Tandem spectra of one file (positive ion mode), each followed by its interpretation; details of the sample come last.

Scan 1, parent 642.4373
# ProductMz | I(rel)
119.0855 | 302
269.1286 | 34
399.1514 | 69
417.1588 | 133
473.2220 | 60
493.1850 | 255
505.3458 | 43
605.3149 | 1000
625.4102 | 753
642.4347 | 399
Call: Precursor loses NH3 to 625.4102. Small ions: 119.0855 C9H11+. Formula: undetermined. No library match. It comes off at 4.6 min.

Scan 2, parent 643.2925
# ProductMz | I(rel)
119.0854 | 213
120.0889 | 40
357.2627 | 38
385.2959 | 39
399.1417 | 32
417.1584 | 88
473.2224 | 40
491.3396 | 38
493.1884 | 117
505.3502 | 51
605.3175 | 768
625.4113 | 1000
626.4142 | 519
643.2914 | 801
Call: Ion formula probably C33H50NaO7P2+. A better scan would help confirm this. Some main peaks are unassigned, so the spectrum may be mixed. It comes off at 4.6 min.

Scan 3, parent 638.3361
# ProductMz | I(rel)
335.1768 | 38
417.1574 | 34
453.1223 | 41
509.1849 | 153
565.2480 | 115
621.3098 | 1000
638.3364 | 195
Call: Precursor loses NH3 to 621.3098. Ion formula probably C33H54NO7P2+. It comes off at 4.6 min.
Ranked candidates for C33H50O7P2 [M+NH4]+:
  CC(C)(C)c1ccc(OP2OCC3(CO2)COP(=O)(Oc2ccc(C(C)(C)C)cc2C(C)(C)C)OC3)c(C(C)(C)C)c1, p=39%
  something else, p=61%

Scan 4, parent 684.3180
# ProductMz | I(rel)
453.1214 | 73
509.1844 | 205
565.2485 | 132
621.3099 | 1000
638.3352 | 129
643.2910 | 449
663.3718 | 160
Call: Ion formula probably C35H53NNaO7P2+. Another ion of the same compound would help confirm this. It comes off at 4.6 min.

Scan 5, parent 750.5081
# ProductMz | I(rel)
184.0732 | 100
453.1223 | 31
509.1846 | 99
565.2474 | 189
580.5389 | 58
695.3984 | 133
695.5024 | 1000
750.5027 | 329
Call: Ion C42H73NO8P+, likely [M+H]+ of C42H72NO8P; structure open. It comes off at 4.6 min.

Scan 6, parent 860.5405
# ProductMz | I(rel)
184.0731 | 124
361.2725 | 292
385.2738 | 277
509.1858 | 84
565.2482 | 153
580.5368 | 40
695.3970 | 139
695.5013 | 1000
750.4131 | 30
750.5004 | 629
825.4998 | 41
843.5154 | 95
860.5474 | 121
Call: Ion formula probably C48H79NO10P+. It comes off at 4.6 min.

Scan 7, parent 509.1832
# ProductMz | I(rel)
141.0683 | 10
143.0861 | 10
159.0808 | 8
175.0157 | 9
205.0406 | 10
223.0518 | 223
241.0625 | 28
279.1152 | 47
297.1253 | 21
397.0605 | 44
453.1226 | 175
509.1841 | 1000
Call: Reads as metal adduct ion. It comes off at 4.7 min.

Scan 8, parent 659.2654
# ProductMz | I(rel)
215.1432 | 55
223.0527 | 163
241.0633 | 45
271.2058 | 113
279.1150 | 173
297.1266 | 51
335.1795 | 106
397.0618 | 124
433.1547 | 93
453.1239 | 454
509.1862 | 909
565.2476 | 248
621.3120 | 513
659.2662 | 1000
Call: Ion formula probably C33H50KO7P2+. It comes off at 4.8 min.

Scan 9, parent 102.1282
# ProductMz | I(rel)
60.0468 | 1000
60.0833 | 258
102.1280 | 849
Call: Ion formula probably C6H16N+. Some main peaks are unassigned, so the spectrum may be mixed. It comes off at 4.9 min.

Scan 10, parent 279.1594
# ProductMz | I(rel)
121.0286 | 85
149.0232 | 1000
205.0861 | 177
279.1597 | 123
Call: [M+H]+ of C16H22O4; a weak lead is Dibutyl phthalate, CCCCOC(=O)c1ccccc1C(=O)OCCCC or something close to it. Class: Benzene and substituted derivatives. It comes off at 4.9 min.
Ranked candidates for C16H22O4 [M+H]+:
  Octyl hydrogen phthalate, CCCCCCCCOC(=O)c1ccccc1C(=O)O, p=30%
  Dibutyl phthalate, CCCCOC(=O)c1ccccc1C(=O)OCCCC, p=18%
  Diisobutyl phthalate, CC(C)COC(=O)c1ccccc1C(=O)OCC(C)C, p=6%
  Butyl isobutyl phthalate, CCCCOC(=O)c1ccccc1C(=O)OCC(C)C, p=3%
  something else, p=43%

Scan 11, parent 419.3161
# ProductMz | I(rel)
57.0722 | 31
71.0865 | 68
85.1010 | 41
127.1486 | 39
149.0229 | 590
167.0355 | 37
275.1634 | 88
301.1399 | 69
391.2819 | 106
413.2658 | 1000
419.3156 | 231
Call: Ion formula C26H43O4+; adduct and structure open. Some main peaks are unassigned, so the spectrum may be mixed. It comes off at 4.9 min.

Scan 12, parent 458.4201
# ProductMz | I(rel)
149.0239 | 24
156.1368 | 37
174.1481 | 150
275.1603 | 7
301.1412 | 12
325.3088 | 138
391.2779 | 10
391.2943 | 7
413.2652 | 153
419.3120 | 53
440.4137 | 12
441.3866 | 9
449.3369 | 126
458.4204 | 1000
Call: Ion formula probably C27H56NO4+. It comes off at 4.9 min.

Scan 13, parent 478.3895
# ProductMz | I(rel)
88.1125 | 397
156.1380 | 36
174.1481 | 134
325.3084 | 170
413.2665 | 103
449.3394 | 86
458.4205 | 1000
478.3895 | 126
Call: Ion formula probably C29H52NO4+. A better scan would help confirm this. Some main peaks are unassigned, so the spectrum may be mixed. It comes off at 4.9 min.

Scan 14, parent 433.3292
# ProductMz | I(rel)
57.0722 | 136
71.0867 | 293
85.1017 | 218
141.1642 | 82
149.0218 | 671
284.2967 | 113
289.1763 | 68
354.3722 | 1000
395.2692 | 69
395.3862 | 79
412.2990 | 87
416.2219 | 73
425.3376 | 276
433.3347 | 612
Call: Small ions: 141.1642 C10H21+, 85.1017 C6H13+. Formula: undetermined. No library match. It comes off at 5.0 min.

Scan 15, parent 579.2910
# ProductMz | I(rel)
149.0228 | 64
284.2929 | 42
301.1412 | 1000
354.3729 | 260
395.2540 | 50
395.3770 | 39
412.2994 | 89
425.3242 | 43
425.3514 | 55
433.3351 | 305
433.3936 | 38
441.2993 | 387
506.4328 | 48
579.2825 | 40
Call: Ion formula C32H44NaO8+; adduct and structure open. A better scan would help confirm this. It comes off at 5.0 min.

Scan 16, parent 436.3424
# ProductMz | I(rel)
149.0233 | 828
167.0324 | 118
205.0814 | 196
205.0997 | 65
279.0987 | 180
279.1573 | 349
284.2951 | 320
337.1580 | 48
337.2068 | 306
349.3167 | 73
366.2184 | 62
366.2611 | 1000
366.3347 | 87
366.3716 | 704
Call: Ion formula probably C26H46NO4+. It comes off at 5.1 min.

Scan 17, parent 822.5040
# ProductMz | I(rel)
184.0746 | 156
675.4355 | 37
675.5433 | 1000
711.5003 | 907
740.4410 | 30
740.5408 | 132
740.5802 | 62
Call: Ion formula probably C48H69N3NaO7+. Another ion of the same compound would help confirm this. It comes off at 5.1 min.

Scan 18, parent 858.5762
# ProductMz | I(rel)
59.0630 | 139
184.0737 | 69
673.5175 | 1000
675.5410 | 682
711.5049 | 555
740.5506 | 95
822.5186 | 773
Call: Ion formula probably C50H76N5O7+. Another ion of the same compound would help confirm this. It comes off at 5.1 min.

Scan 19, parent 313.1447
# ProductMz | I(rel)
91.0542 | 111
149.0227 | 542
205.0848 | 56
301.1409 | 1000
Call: Ion formula C19H21O4+; adduct and structure open. It comes off at 5.1 min.

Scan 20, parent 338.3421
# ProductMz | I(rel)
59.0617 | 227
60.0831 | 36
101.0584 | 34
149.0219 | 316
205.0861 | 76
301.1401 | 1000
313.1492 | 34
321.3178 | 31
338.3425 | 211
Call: Ion formula probably C22H44NO+. The call may need more than this one scan. Some main peaks are unassigned, so the spectrum may be mixed. It comes off at 5.1 min.

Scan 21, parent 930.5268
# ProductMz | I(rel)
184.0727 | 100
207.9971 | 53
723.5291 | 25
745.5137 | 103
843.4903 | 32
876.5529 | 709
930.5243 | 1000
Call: Ion formula probably C52H78NNaO10P+. Another ion of the same compound would help confirm this. It comes off at 5.1 min.

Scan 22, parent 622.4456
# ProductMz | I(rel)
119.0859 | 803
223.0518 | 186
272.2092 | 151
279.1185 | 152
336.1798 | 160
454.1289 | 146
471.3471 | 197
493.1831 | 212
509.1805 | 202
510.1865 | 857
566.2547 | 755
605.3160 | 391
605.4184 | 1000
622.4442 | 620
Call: Precursor loses NH3 to 605.4184. Small ions: 119.0859 C9H11+. Formula: undetermined. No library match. It comes off at 5.1 min.

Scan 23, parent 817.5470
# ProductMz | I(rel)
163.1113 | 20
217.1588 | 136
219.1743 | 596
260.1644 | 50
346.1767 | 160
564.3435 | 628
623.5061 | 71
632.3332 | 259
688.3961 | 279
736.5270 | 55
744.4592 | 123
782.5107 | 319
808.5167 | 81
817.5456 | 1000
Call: Precursor loses H2O + NH3 to 782.5107. Ion C48H73N4O7+, likely [M+NH4]+ of C48H69N3O7; structure open. Class: Benzene and substituted derivatives. It comes off at 5.3 min.
Ranked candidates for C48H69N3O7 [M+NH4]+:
  CC(C)(C)c1cc(Cn2c(=O)n(Cc3cc(C(C)(C)C)c(O)c(C(C)(C)C)c3)c(=O)n(C(O)c3cc(C(C)(C)C)c(O)c(C(C)(C)C)c3)c2=O)cc(C(C)(C)C)c1O (in silico), p=12%
  CC(C)(C)c1cc(Cn2c(=O)n(Cc3cc(C(C)(C)C)c(O)c(C(C)(C)C)c3)c(=O)n(Cc3cc(C(C)(C)C)c(O)c(C(C)(C)CO)c3)c2=O)cc(C(C)(C)C)c1O (in silico), p=4%
  something else, p=84%

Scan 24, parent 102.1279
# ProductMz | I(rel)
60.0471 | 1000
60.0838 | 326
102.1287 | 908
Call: Ion formula probably C6H16N+. Some main peaks are unassigned, so the spectrum may be mixed. It comes off at 5.3 min.

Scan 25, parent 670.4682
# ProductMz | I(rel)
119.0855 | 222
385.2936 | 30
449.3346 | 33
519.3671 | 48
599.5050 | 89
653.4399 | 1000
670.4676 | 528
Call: Precursor loses NH3 to 653.4399. Ion C40H64NO7+, likely [M+NH4]+ of C40H60O7; structure open. It comes off at 5.3 min.
Ranked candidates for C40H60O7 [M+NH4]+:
  CCCCCCCCCCCCCCCCCC(=O)OCC(O)C1OC(c2ccc(C)cc2)OC2COC(c3ccc(C)cc3)OC21, p=30%
  CCCCCCCCCCCCCCCCCC(=O)OCC(O)C1OC(c2ccc(C)c(C)c2)OC2COC(c3ccccc3)OC21 (in silico), p=3%
  CCCCCCCCCCCCCCCC(=O)OCC(O)C1OC(c2ccc(CC)cc2)OC2COC(c3ccc(CC)cc3)OC21 (in silico), p=3%
  something else, p=64%

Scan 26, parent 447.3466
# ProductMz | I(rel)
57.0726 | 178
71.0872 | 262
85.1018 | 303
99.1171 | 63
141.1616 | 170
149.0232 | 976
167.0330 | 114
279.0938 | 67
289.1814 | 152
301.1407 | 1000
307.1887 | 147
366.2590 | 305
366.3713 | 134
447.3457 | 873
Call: Ion C28H47O4+, likely [M+H]+ of C28H46O4; structure open. It comes off at 5.4 min.

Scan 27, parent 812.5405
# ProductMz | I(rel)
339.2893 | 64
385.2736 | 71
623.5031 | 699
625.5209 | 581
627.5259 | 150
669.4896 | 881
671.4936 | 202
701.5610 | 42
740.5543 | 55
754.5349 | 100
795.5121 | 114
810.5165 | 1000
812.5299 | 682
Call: Precursor loses NH3 to 795.5121. Ion formula probably C44H79NO10P+. A better scan would help confirm this. It comes off at 5.4 min.

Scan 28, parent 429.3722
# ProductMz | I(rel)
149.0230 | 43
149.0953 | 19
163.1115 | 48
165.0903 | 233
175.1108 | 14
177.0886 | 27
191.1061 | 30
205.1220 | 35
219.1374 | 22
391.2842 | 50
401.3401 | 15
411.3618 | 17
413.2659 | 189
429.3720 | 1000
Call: Ion formula C29H49O2+; adduct and structure open. Class: Prenol lipids. A better scan would help confirm this. It comes off at 5.4 min.
Ranked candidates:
  Cc1c(C)c2c(c(C)c1O)C=CC(C)(CCCC(C)CCCC(C)CCCC(C)C)O2 as [M+H]+, p=11%
  Tocopherylquinone, CC1=C(C)C(=O)C(CCC(C)(O)CCCC(C)CCCC(C)CCCC(C)C)=C(C)C1=O as [M+H-H2O]+, p=8%
  Cc1c(C)c2c(c(C)c1O)CCC(C)(CCCC(C)CCCC(C)CCCC(C)(C)O)O2 as [M+H-H2O]+, p=4%
  13-hydroxy-alpha-tocopherol, Cc1c(C)c2c(c(C)c1O)CCC(C)(CCCC(C)CCCC(C)CCCC(C)CO)O2 as [M+H-H2O]+, p=3%
  something else, p=74%

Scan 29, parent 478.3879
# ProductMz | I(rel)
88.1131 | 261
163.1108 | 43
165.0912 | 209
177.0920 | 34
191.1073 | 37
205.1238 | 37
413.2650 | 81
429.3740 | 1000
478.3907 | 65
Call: Ion formula probably C29H52NO4+. A better scan would help confirm this. It comes off at 5.4 min.

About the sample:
Sample origin: Mus musculus
Time: 1 year old
Material: retinal tissue
Sex: female
Method: QTOF positive mode
Data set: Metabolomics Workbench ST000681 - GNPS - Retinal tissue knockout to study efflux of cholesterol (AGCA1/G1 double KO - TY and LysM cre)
